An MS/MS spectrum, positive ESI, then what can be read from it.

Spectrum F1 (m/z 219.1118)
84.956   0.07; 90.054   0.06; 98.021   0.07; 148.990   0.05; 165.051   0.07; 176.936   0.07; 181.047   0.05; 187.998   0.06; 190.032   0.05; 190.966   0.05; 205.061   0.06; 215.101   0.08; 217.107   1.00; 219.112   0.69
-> Ion formula probably C12H15N2O2+. This scan alone may not settle the call. tR 0.9 min.

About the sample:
Source: Homo sapiens
Mass spectrometer: maXis
Study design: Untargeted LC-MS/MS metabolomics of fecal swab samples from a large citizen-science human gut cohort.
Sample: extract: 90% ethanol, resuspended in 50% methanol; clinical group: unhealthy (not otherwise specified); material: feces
Project: AmericanGut3K dataset
Repository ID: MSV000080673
